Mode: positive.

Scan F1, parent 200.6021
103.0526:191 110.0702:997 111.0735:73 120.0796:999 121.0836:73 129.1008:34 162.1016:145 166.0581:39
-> No annotation. Elutes at 3.4 min.

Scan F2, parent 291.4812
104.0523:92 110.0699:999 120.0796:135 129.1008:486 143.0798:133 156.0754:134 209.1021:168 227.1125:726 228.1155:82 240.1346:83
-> No annotation. Elutes at 3.4 min.

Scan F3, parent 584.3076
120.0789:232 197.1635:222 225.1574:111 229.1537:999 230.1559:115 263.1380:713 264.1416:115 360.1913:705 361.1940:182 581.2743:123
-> Best ion formula, uncertain: C30H42N5O7+. Elutes at 5.9 min.
Peak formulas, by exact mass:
  m/z 120.0789 C8H10N+
  m/z 197.1635 C11H21N2O+
  m/z 225.1574 C12H21N2O2+
  m/z 229.1537 C11H21N2O3+
  m/z 263.1380 C14H19N2O3+

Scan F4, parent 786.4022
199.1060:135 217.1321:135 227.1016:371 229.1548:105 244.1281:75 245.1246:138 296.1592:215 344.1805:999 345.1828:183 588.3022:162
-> Ion C38H56N7O11+, likely [M+H]+ of C38H55N7O11; structure open. Elutes at 6.0 min.
Peak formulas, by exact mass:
  m/z 199.1060 C9H15N2O3+
  m/z 217.1321 C13H17N2O+
  m/z 229.1548 C14H19N3+•
  m/z 344.1805 C16H22N7O2+
  m/z 588.3022 C34H42N3O6+

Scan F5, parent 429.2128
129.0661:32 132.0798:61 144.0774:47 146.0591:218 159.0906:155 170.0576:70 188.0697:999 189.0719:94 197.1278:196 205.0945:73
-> Ion C22H29N4O5+, likely [M+H]+ of C22H28N4O5; structure open. Elutes at 6.0 min.
Peak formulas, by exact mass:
  m/z 132.0798 C9H10N+
  m/z 146.0591 C9H8NO+
  m/z 159.0906 C10H11N2+
  m/z 188.0697 C11H10NO2+
  m/z 197.1278 C10H17N2O2+

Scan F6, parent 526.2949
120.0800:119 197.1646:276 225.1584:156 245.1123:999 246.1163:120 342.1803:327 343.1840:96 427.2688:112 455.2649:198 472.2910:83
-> Fragments with one fitting formula: 120.0800 C8H10N+. Elutes at 6.1 min.

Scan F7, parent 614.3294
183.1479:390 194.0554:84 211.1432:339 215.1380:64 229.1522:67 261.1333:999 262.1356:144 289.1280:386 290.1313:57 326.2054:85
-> Best ion formula, uncertain: C30H44N7O7+. Elutes at 6.2 min.
Peak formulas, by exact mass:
  m/z 183.1479 C10H19N2O+
  m/z 194.0554 C8H8N3O3+
  m/z 211.1432 C11H19N2O2+
  m/z 215.1380 C10H19N2O3+
  m/z 229.1522 C11H21N2O3+
  m/z 261.1333 C13H17N4O2+
  m/z 289.1280 C14H17N4O3+

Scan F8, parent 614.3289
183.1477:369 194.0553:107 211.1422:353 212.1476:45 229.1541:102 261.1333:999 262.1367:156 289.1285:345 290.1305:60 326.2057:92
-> Best ion formula, uncertain: C30H44N7O7+. Elutes at 6.2 min.
Peak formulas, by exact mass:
  m/z 183.1477 C10H19N2O+
  m/z 194.0553 C8H8N3O3+
  m/z 211.1422 C11H19N2O2+
  m/z 261.1333 C13H17N4O2+
  m/z 289.1285 C16H19NO4+•

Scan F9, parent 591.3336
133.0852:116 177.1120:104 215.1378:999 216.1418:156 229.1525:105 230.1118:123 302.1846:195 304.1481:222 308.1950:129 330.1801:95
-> Fragments with one fitting formula: 133.0852 C6H13O3+. Elutes at 6.2 min.

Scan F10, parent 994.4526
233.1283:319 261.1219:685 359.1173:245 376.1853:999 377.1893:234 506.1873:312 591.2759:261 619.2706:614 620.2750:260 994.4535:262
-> Best ion formula, uncertain: C47H64N9O15+. Elutes at 6.2 min.
Peak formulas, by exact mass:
  m/z 261.1219 C14H17N2O3+
  m/z 994.4535 C47H64N9O15+ precursor

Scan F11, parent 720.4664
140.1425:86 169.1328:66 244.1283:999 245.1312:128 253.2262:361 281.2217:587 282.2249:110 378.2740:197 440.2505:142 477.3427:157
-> Fragments with one fitting formula: 169.1328 C9H17N2O+, 140.1425 C9H18N+. Elutes at 6.3 min.

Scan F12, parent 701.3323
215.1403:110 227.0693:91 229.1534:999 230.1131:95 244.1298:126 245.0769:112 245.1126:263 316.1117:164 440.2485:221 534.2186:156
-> Formula candidates: C37H48F3N4O4S+ (96% of fragment height). Elutes at 6.3 min.

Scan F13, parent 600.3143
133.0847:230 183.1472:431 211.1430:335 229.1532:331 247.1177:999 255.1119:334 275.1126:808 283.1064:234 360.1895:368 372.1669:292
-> Best ion formula, uncertain: C29H42N7O7+. Elutes at 6.3 min.
Peak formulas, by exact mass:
  m/z 183.1472 C10H19N2O+
  m/z 211.1430 C11H19N2O2+
  m/z 229.1532 C11H21N2O3+
  m/z 247.1177 C12H15N4O2+
  m/z 275.1126 C13H15N4O3+
  m/z 283.1064 C16H15N2O3+

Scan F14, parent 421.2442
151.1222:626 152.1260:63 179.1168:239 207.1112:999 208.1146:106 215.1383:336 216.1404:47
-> Ion C21H33N4O5+, likely [M+H]+ of C21H32N4O5; structure open. Likely class: Carboxylic acids and derivatives. Elutes at 6.4 min.
Peak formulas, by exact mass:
  m/z 151.1222 C9H15N2+
  m/z 179.1168 C10H15N2O+
  m/z 207.1112 C11H15N2O2+
  m/z 215.1383 C10H19N2O3+

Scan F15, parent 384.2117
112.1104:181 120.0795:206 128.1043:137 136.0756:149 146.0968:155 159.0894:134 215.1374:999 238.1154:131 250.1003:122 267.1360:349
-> Best ion formula, uncertain: C18H30N3O6+. Elutes at 6.4 min.
Peak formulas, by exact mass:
  m/z 112.1104 C7H14N+
  m/z 120.0795 C8H10N+
  m/z 136.0756 C8H10NO+
  m/z 215.1374 C10H19N2O3+

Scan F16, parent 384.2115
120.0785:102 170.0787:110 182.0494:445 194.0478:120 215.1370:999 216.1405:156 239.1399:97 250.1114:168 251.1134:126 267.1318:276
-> Best ion formula, uncertain: C18H30N3O6+. This scan alone may not settle the call. Elutes at 6.4 min.
Peak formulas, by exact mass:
  m/z 215.1370 C10H19N2O3+
  m/z 251.1134 C13H17NO4+•
  m/z 267.1318 C13H19N2O4+

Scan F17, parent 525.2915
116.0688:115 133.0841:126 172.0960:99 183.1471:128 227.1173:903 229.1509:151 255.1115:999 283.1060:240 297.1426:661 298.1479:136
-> Best ion formula, uncertain: C25H41N4O8+. Elutes at 6.5 min.
Peak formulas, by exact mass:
  m/z 133.0841 C6H13O3+
  m/z 172.0960 C8H14NO3+
  m/z 183.1471 C10H19N2O+
  m/z 255.1115 C15H15N2O2+
  m/z 283.1060 C16H15N2O3+
  m/z 297.1426 C14H21N2O5+

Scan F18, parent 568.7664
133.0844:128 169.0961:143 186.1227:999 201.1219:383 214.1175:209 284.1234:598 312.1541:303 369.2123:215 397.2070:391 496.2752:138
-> Fragments with one fitting formula: 169.0961 C8H13N2O2+. Elutes at 6.5 min.

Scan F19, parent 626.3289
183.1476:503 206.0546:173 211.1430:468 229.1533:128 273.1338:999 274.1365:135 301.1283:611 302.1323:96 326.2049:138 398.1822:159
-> Ion C31H44N7O7+, likely [M+H]+ of C31H43N7O7; structure open. Elutes at 6.5 min.
Peak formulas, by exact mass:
  m/z 183.1476 C10H19N2O+
  m/z 206.0546 C9H8N3O3+
  m/z 211.1430 C11H19N2O2+
  m/z 229.1533 C11H21N2O3+
  m/z 273.1338 C16H19NO3+•
  m/z 326.2049 C16H28N3O4+

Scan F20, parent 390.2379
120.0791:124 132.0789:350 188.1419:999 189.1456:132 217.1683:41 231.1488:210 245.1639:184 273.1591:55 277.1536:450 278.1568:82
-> Best ion formula, uncertain: C21H32N3O4+. Elutes at 6.6 min.
Peak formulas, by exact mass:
  m/z 120.0791 C8H10N+
  m/z 132.0789 C9H10N+
  m/z 188.1419 C13H18N+
  m/z 217.1683 C14H21N2+
  m/z 245.1639 C15H21N2O+
  m/z 277.1536 C15H21N2O3+

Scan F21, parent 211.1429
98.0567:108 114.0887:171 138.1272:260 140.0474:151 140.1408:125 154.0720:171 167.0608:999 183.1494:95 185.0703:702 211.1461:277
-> Best ion formula, uncertain: C11H19N2O2+. This spectrum alone may not be enough to confirm it. Some main peaks are unassigned, so the spectrum may be mixed. Elutes at 6.7 min.

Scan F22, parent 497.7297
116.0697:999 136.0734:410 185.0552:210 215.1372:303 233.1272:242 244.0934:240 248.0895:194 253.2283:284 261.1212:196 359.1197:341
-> Fragments with one fitting formula: 116.0697 C5H10NO2+. Elutes at 6.7 min.

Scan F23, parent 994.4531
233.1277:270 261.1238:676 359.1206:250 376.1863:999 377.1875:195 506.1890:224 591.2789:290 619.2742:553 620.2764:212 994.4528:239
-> Best ion formula, uncertain: C47H64N9O15+. Elutes at 6.7 min.
Peak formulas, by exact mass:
  m/z 359.1206 C18H19N2O6+
  m/z 994.4528 C47H64N9O15+ precursor

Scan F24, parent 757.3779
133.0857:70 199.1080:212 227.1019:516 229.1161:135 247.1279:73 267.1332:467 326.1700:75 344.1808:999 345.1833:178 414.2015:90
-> Best ion formula, uncertain: C37H53N6O11+. Elutes at 6.8 min.
Peak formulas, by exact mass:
  m/z 199.1080 C12H13N3+•
  m/z 227.1019 C11H11N6+
  m/z 229.1161 C10H17N2O4+
  m/z 267.1332 C14H15N6+

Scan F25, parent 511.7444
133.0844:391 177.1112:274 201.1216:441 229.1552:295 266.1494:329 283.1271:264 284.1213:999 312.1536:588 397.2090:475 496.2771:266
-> Unassigned. Elutes at 6.8 min.

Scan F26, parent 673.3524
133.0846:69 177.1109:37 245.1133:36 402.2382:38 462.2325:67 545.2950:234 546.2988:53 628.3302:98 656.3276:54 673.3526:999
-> Fragments with one fitting formula: 133.0846 C6H13O3+. Commonly read as 133.0846 (polyethylene glycol unit), though other structures fit. Elutes at 6.9 min.

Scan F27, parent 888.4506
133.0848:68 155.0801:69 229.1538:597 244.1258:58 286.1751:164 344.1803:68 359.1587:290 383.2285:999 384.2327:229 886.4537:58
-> Fragments with one fitting formula: 155.0801 C7H11N2O2+, 133.0848 C6H13O3+. Elutes at 6.9 min.

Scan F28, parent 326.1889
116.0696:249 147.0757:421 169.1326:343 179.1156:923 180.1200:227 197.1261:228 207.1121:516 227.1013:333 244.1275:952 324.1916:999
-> Fragments with one fitting formula: 169.1326 C9H17N2O+, 116.0696 C5H10NO2+. Elutes at 6.9 min.

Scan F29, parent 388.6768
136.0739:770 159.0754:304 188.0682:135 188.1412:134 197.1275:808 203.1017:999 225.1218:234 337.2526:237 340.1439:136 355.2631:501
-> Fragments with one fitting formula: 159.0754 C6H11N2O3+. Elutes at 7.0 min.

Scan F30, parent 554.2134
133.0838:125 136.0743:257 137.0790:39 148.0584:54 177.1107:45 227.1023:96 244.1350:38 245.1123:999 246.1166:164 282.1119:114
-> Best ion formula, uncertain: C28H32N3O9+. This scan alone may not settle the call. Elutes at 7.1 min.
Peak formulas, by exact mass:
  m/z 136.0743 C8H10NO+
  m/z 148.0584 C5H10NO4+
  m/z 177.1107 C8H17O4+
  m/z 245.1123 C10H17N2O5+
  m/z 282.1119 C20H14N2+•

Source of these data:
Organism or sample type: Staphylococcus aureus
Instrument: maXis
Material: culture supernatant XAD16 extract
Setting: anaerobic culture
Medium: BHI liquid medium
Strain: JE2
Treatment: monoculture
Method: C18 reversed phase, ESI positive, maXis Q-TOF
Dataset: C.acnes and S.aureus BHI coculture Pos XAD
